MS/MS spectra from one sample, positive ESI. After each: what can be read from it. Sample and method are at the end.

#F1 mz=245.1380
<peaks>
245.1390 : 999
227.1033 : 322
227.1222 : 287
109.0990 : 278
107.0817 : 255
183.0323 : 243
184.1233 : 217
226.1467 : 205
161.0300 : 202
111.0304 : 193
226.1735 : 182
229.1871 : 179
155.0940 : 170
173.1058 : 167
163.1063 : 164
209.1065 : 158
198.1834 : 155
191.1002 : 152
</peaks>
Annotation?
Tentative composition C12H21O5+. A better scan would help confirm this. Much of the strong signal is not assigned to this ion. RT = 3.2 min

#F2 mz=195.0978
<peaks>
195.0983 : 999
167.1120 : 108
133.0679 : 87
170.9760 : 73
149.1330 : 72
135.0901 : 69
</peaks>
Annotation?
Tentative composition C9H16NaO3+. This ion alone may not settle the call. RT = 3.3 min

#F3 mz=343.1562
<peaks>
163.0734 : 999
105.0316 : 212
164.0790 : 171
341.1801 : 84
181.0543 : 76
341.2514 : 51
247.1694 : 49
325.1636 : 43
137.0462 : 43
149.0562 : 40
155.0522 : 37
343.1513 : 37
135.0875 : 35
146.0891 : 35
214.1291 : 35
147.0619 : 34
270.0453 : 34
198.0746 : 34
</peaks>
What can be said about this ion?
Tentative composition C20H23O5+. Confidence 0.58. RT = 3.4 min.
Possible structures for C20H22O5 [M+H]+ (probability): Di(propylene glycol) dibenzoate, CC(COCC(C)OC(=O)c1ccccc1)OC(=O)c1ccccc1 43%; none of these 57%
Peak formulas, by exact mass: 343.1513 = precursor; 163.0734 = C10H11O2+; 137.0462 = C4H9O5+; 105.0316 = C7H5O+

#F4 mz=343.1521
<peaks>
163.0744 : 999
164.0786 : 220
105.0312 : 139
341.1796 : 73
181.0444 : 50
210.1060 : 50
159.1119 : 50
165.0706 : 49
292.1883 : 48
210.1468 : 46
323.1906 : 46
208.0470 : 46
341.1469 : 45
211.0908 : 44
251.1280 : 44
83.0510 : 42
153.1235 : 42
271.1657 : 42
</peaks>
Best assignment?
[M+H]+ of C20H22O5; probably Di(propylene glycol) dibenzoate, CC(COCC(C)OC(=O)c1ccccc1)OC(=O)c1ccccc1 or a near isomer. Confidence 0.75. RT = 3.4 min.
Possible structures for C20H22O5 [M+H]+ (probability): Di(propylene glycol) dibenzoate, CC(COCC(C)OC(=O)c1ccccc1)OC(=O)c1ccccc1 43%; 2-(2-benzoyloxypropoxy)propyl benzoate, CC(COC(=O)c1ccccc1)OCC(C)OC(=O)c1ccccc1 3%; none of these 54%
Peak formulas, by exact mass: 251.1280 = C14H19O4+; 165.0706 = C13H9+; 163.0744 = C10H11O2+; 83.0510 = C5H7O+

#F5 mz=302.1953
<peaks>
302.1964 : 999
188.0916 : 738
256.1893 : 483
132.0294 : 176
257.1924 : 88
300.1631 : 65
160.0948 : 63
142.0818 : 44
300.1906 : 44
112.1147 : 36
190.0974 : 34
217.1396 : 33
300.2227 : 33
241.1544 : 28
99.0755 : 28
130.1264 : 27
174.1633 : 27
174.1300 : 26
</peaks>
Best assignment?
Tentative composition C15H28NO5+. Confidence 0.72. RT = 3.3 min.
Peak formulas, by exact mass: 302.1964 = precursor; 256.1893 = C14H26NO3+; 188.0916 = C8H14NO4+; 132.0294 = C4H6NO4+

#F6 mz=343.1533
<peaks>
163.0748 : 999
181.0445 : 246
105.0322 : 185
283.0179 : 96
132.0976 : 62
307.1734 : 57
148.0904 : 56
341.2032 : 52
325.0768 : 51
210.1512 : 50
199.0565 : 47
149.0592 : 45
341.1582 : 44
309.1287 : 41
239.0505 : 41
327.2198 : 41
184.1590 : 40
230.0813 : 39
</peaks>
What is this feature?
[M+H]+ of C20H22O5; probably Di(propylene glycol) dibenzoate, CC(COCC(C)OC(=O)c1ccccc1)OC(=O)c1ccccc1 or a near isomer. Confidence 0.75. RT = 3.2 min.
Possible structures for C20H22O5 [M+H]+ (probability): Di(propylene glycol) dibenzoate, CC(COCC(C)OC(=O)c1ccccc1)OC(=O)c1ccccc1 43%; 3-(3-benzoyloxypropoxy)propyl benzoate, O=C(OCCCOCCCOC(=O)c1ccccc1)c1ccccc1 5%; 2-(2-benzoyloxypropoxy)propyl benzoate, CC(COC(=O)c1ccccc1)OCC(C)OC(=O)c1ccccc1 4%; none of these 48%
Peak formulas, by exact mass: 163.0748 = C10H11O2+; 149.0592 = C9H9O2+; 105.0322 = C7H5O+

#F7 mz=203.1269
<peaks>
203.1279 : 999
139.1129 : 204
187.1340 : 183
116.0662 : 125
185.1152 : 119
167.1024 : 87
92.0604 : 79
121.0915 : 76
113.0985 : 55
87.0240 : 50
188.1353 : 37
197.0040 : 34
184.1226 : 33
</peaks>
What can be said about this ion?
Tentative composition C10H19O4+. A better scan would help confirm this. RT = 3.5 min

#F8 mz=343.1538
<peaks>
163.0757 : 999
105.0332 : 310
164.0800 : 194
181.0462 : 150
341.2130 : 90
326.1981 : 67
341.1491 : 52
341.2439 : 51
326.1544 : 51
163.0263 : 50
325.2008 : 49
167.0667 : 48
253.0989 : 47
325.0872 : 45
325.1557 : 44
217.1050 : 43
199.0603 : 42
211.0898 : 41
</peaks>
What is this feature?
Tentatively Di(propylene glycol) dibenzoate, CC(COCC(C)OC(=O)c1ccccc1)OC(=O)c1ccccc1 (C20H22O5, [M+H]+). Class: Benzene and substituted derivatives. Confidence 0.60. RT = 3.3 min.
Possible structures for C20H22O5 [M+H]+ (probability): Di(propylene glycol) dibenzoate, CC(COCC(C)OC(=O)c1ccccc1)OC(=O)c1ccccc1 60%; 2-(2-benzoyloxypropoxy)propyl benzoate, CC(COC(=O)c1ccccc1)OCC(C)OC(=O)c1ccccc1 7%; 3-(3-benzoyloxypropoxy)propyl benzoate, O=C(OCCCOCCCOC(=O)c1ccccc1)c1ccccc1 6%; none of these 27%
Peak formulas, by exact mass: 253.0989 = C20H13+; 217.1050 = C10H17O5+; 199.0603 = C9H11O5+; 163.0757 = C10H11O2+; 105.0332 = C7H5O+

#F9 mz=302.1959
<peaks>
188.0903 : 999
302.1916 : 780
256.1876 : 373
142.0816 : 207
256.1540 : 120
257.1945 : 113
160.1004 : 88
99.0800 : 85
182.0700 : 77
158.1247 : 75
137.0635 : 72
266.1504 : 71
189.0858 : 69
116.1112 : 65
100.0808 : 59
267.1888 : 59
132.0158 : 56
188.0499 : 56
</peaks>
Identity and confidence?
Candidate ion formulas, none certain: C15H28NO5+ (48% of fragment height). The first would be C15H27NO5 as [M+H]+. Assuming C15H28NO5+: peaks explained: 256.1876 C14H26NO3+, 256.1540 C13H22NO4+, 188.0903 C8H14NO4+, 99.0800 C6H11O+. Neutral losses: C2H6O to 256.1540. RT = 3.3 min

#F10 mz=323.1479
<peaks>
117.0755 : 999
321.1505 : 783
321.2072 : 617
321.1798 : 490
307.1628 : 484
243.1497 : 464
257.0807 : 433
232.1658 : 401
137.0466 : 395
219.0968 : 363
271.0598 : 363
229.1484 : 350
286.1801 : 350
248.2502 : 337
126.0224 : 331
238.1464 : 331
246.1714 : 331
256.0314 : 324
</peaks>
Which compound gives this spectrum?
Unassigned. RT = 3.4 min

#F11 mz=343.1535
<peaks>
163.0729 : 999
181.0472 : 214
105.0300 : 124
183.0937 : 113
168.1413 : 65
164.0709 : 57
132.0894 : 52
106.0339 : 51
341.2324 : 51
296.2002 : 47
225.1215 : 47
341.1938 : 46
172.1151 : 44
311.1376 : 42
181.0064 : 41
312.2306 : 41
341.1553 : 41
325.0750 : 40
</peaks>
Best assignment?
The ion is C20H23O5+. A better scan would help confirm this. Much of the strong signal is not assigned to this ion. RT = 3.3 min

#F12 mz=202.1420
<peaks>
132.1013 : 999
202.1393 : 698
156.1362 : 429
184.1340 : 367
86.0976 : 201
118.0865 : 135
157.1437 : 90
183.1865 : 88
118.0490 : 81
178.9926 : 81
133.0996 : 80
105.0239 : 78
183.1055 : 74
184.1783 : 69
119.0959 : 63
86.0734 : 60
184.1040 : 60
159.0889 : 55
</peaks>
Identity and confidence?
Neutral losses: CH2O2 to 156.1362. By mass alone: 118.0865 C5H12NO2+, 118.0490 C4H8NO3+. RT = 3.2 min

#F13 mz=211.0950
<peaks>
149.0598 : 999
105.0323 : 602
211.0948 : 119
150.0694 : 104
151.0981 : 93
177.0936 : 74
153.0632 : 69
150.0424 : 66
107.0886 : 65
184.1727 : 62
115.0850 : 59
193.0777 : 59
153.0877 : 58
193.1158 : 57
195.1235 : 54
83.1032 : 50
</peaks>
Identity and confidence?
Likely 2-(2-Hydroxyethoxy)ethyl benzoate, O=C(OCCOCCO)c1ccccc1 (C11H14O4, [M+H]+). Class: Benzene and substituted derivatives. A better scan would help confirm this. Confidence 0.76. RT = 3.5 min.
Possible structures for C11H14O4 [M+H]+ (probability): 2-(2-Hydroxyethoxy)ethyl benzoate, O=C(OCCOCCO)c1ccccc1 76%; none of these 24%
Peak formulas, by exact mass: 211.0948 = precursor; 149.0598 = C9H9O2+ (piece *CCOC(=O)c1ccccc1); 105.0323 = C7H5O+ benzoyl

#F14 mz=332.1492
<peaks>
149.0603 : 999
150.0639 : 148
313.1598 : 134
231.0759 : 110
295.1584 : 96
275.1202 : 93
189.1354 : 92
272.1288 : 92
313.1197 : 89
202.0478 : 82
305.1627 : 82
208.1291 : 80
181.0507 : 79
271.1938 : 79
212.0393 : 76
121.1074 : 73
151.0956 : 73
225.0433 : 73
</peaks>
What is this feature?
Tentative composition C18H22NO5+. Confidence 0.60. RT = 3.4 min.
Peak formulas, by exact mass: 272.1288 = C16H18NO3+; 202.0478 = C11H8NO3+; 181.0507 = C9H9O4+; 151.0956 = C6H15O4+; 149.0603 = C9H9O2+

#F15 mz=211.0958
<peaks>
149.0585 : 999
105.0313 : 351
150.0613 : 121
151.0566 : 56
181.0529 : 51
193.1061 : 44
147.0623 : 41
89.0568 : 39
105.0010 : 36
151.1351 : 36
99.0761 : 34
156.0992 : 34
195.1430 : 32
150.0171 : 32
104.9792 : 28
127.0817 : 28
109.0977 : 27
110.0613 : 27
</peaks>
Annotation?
Likely 2-(2-Hydroxyethoxy)ethyl benzoate, O=C(OCCOCCO)c1ccccc1 (C11H14O4, [M+H]+). Class: Benzene and substituted derivatives. A better scan would help confirm this. Confidence 0.75. RT = 3.5 min.
Possible structures for C11H14O4 [M+H]+ (probability): 2-(2-Hydroxyethoxy)ethyl benzoate, O=C(OCCOCCO)c1ccccc1 75%; none of these 25%
Peak formulas, by exact mass: 149.0585 = C9H9O2+ (piece *CCOC(=O)c1ccccc1)

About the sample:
Source given for the study: environmental samples
Acquired on: maXis
Study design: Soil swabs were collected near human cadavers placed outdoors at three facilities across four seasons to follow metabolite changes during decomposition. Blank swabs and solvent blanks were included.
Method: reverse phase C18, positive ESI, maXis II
Treatment: cadaver decomposition
Material: soil swab near human cadaver
Setting: semi-arid steppe facility
Title: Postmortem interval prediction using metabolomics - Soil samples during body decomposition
